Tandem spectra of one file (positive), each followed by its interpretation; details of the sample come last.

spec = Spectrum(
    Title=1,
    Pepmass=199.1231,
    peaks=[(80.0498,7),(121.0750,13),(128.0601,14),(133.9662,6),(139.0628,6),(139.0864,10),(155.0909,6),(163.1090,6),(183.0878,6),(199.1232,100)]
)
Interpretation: C13H15N2+; most likely C13H14N2 as [M+H]+. No structure assigned. Retention 198 s.

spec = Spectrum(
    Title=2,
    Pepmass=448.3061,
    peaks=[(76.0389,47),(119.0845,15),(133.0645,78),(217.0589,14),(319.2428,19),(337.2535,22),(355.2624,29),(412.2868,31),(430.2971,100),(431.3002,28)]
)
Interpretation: C26H42NO5+; most likely C26H41NO5 as [M+H]+. No structure assigned. Retention 198 s.

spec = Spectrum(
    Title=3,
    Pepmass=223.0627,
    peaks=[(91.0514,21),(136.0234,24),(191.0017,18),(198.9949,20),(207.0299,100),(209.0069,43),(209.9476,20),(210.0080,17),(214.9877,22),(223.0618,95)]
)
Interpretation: Likely siloxane background ion. This scan alone may not settle the call. (p = 0.93). Retention 199 s.

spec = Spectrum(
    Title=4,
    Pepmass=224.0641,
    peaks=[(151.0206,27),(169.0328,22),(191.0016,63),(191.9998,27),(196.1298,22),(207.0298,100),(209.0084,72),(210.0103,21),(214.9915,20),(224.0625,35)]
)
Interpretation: Unassigned. Retention 200 s.

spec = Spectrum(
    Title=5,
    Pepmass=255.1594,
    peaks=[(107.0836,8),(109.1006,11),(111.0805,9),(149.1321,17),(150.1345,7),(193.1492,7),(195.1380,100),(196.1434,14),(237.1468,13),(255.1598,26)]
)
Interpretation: C14H23O4+; most likely C14H22O4 as [M+H]+. No structure assigned. (p = 0.73). Retention 202 s.
Assigned peaks: 255.1598 C14H23O4+ precursor; 237.1468 C14H21O3+; 195.1380 C12H19O2+; 149.1321 C11H17+; 111.0805 C7H11O+; 109.1006 C8H13+

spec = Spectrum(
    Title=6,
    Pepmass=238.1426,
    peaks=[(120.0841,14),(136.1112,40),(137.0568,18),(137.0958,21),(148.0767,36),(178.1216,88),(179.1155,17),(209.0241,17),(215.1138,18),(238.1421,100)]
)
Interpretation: The ion is C13H20NO3+. This scan alone may not settle the call. Retention 203 s.

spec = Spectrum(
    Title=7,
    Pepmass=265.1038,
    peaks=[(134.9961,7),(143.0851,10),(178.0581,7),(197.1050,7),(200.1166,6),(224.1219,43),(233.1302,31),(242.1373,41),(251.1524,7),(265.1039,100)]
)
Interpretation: Unknown. Retention 204 s.

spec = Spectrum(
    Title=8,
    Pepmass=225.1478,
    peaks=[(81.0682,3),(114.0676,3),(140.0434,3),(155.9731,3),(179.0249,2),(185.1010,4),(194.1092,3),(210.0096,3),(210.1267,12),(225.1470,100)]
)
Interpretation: Tentative composition C13H21O3+. This scan alone may not settle the call. Retention 205 s.

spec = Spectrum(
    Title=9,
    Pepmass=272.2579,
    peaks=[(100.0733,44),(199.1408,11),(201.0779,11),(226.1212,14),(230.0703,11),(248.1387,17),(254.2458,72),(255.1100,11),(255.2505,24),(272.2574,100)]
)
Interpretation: A weak lead: SPB 16:1;O2, C16H33NO2, [M+H]+. Retention 208 s.

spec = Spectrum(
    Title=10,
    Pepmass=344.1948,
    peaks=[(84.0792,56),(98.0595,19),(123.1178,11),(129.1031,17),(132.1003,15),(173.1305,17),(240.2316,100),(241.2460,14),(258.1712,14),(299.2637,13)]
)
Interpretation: Small ions: 84.0792 C5H10N+. Retention 210 s.

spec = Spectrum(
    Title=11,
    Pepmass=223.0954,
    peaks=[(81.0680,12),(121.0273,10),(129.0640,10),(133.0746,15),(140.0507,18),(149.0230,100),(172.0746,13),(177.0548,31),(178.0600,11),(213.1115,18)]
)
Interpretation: Tentative composition C12H15O4+. (p = 0.69). Retention 213 s.
Ranked candidates for C12H14O4 [M+H]+: Diethyl phthalate, CCOC(=O)c1ccccc1C(=O)OCC, p=0.25; something else, p=0.75
Assigned peaks: 177.0548 C10H9O3+; 149.0230 C8H5O3+; 121.0273 C7H5O2+

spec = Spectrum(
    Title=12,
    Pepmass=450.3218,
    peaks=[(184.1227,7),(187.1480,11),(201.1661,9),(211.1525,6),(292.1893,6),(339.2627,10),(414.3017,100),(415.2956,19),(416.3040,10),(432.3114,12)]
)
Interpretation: The ion is C26H44NO5+. Retention 215 s.

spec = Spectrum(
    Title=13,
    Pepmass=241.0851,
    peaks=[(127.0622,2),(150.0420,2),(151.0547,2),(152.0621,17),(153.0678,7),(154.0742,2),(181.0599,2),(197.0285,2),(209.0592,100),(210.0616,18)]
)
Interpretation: The ion is C15H13O3+. This scan alone may not settle the call. (p = 0.96). Retention 217 s.
Assigned peaks: 209.0592 C14H9O2+; 152.0621 C12H8+•

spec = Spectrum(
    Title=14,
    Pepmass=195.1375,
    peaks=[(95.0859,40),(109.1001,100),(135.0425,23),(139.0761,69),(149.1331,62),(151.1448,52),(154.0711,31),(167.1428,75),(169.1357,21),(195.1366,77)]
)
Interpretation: The ion is C12H19O2+. Retention 220 s.

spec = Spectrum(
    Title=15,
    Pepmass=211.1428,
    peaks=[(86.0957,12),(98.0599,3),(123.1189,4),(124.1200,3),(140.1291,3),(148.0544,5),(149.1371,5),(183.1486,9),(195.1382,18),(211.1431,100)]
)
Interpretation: The ion is C11H19N2O2+. This scan alone may not settle the call. Retention 221 s.

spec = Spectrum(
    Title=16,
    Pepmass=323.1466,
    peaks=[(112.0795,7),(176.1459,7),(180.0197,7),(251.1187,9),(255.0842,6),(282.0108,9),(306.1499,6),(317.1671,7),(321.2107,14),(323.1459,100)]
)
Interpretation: Tentative composition C15H24NaO6+. This ion alone may not settle the call. Retention 226 s.

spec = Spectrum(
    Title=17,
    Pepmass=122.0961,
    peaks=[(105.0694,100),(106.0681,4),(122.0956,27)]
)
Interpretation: The ion is C8H12N+. Class: Benzene and substituted derivatives. (p = 0.99). Retention 226 s.
Assigned peaks: 122.0956 C8H12N+ precursor; 105.0694 C8H9+

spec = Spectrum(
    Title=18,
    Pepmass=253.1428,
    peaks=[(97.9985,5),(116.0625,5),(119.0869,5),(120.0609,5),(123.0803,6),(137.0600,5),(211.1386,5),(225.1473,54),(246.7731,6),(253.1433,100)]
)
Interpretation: C14H21O4+; most likely C14H20O4 as [M+H]+. No structure assigned. This scan alone may not settle the call. (p = 0.87). Retention 227 s.
Assigned peaks: 253.1433 C14H21O4+ precursor; 225.1473 C13H21O3+; 137.0600 C8H9O2+; 123.0803 C8H11O+

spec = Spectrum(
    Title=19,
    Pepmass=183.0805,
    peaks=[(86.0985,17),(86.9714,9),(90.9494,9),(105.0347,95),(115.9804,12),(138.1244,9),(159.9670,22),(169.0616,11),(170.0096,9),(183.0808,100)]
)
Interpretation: The ion is C13H11O+. Retention 229 s.

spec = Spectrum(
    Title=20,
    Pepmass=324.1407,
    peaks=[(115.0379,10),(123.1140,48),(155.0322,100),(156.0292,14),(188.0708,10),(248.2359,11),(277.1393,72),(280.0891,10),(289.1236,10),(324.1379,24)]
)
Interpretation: C14H23NNaO6+; most likely C14H23NO6 as [M+Na]+. No structure assigned. This scan alone may not settle the call. (p = 0.90). Retention 238 s.
Assigned peaks: 324.1379 C14H23NNaO6+ precursor; 188.0708 C11H10NO2+; 156.0292 C6H6NO4+; 155.0322 C7H7O4+; 115.0379 C5H7O3+

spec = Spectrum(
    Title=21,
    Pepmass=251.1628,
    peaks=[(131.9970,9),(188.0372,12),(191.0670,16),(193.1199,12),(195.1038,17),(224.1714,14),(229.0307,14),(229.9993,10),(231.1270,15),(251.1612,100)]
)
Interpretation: Tentative composition C13H24NaO3+. This ion alone may not settle the call. Retention 241 s.

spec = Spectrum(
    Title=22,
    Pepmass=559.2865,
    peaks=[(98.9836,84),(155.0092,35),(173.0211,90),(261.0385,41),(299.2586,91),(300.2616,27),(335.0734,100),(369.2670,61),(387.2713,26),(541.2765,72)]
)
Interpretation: Likely the lipid LPI 15:0 (C24H47O12P, [M+H]+). (p = 0.75). Retention 245 s.
Assigned peaks: 541.2765 C24H46O11P+; 387.2713 C21H39O6+; 335.0734 C9H20O11P+; 299.2586 C18H35O3+; 261.0385 C13H9O6+; 173.0211 C3H10O6P+; 155.0092 C3H8O5P+; 98.9836 H4O4P+

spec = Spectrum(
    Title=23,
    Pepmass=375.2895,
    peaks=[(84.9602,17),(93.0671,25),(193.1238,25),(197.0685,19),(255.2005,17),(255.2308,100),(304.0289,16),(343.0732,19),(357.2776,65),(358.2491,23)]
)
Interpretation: The ion is C24H39O3+. Retention 247 s.

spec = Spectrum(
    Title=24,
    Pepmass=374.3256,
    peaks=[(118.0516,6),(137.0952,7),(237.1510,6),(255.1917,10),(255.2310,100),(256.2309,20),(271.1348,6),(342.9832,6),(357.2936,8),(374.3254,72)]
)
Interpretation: Tentative composition C21H44NO4+. (p = 0.73). Retention 248 s.
Assigned peaks: 374.3254 C21H44NO4+ precursor; 255.2310 C16H31O2+; 137.0952 C9H13O+

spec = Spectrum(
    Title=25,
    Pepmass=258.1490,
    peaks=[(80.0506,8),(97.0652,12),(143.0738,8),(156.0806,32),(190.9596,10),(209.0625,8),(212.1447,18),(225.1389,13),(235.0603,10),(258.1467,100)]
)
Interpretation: C16H20NO2+; most likely C16H19NO2 as [M+H]+. No structure assigned. Retention 250 s.

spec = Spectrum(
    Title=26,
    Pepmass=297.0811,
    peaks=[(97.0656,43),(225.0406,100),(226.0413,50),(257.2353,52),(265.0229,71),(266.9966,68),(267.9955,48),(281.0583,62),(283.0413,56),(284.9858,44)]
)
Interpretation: Tentative composition C12H13F3N2NaO2+. This scan alone may not settle the call. Much of the strong signal is not assigned to this ion. Retention 253 s.

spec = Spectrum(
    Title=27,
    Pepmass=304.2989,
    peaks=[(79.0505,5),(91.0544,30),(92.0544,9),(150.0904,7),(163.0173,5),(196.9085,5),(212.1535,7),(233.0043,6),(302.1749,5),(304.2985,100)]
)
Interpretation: The ion is C21H38N+. This scan alone may not settle the call. Retention 256 s.

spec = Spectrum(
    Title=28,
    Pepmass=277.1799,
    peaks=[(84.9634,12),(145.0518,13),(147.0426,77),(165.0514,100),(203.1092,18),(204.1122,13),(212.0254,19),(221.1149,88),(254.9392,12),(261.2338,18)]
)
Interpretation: Tentative composition C17H25O3+. Much of the strong signal is not assigned to this ion. Retention 262 s.

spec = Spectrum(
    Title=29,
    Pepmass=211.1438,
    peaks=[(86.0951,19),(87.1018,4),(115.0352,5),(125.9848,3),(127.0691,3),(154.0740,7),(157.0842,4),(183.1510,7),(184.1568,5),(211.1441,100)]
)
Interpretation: [M+H]+ of C11H18N2O2; a weak lead is Cyclo(proline-leucine), CC(C)CC1NC(=O)C2CCCN2C1=O or something close to it. Retention 268 s.

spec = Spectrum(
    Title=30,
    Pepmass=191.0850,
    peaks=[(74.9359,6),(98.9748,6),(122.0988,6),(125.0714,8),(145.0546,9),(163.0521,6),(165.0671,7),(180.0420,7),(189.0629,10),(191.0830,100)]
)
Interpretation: Tentative composition C15H11+. This scan alone may not settle the call. Retention 272 s.

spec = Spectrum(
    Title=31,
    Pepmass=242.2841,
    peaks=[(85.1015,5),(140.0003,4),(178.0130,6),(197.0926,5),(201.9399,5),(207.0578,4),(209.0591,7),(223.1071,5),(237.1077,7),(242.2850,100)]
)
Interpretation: The ion is C16H36N+. Retention 274 s.

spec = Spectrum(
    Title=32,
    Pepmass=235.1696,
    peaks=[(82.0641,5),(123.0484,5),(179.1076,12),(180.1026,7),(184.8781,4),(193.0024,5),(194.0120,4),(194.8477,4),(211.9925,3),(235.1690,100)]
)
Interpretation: C15H23O2+; most likely C15H22O2 as [M+H]+. No structure assigned. Retention 277 s.

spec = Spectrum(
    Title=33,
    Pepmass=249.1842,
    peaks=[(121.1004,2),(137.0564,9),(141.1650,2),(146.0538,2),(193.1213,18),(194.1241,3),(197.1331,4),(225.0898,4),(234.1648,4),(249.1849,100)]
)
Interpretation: Tentative composition C16H25O2+. Retention 281 s.

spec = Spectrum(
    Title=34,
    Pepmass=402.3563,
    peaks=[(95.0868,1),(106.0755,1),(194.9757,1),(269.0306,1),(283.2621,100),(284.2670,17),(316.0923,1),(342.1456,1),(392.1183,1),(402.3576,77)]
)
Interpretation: [M]+ of C23H48NO4; a weak lead is 2-hexadecanoyloxyethyl-bis(2-hydroxyethyl)-methylazanium, CCCCCCCCCCCCCCCC(=O)OCC[N+](C)(CCO)CCO or something close to it. This scan alone may not settle the call. (p = 0.64). Retention 284 s.
Ranked candidates: 2-hexadecanoyloxyethyl-bis(2-hydroxyethyl)-methylazanium, CCCCCCCCCCCCCCCC(=O)OCC[N+](C)(CCO)CCO as [M]+, p=0.64; 2-[2-[2-(methylamino)ethoxy]ethoxy]ethyl hexadecanoate, CCCCCCCCCCCCCCCC(=O)OCCOCCOCCNC as [M+H]+, p=0.03; something else, p=0.33
Assigned peaks: 402.3576 C23H48NO4+ precursor; 283.2621 C18H35O2+

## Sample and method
Organism listed for the study: Homo sapiens
Acquired on: maXis
Preparation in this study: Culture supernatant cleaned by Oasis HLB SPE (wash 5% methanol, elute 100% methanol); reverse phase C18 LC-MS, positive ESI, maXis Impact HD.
This injection: material: culture supernatant; setting: anaerobic; method: C18 reverse phase, positive ESI, maXis Impact HD; medium: reinforced clostridial medium; extract: SPE, 100% methanol elution; strain: Propionibacterium acnes HL036PA1
Project: HMP cultures full set
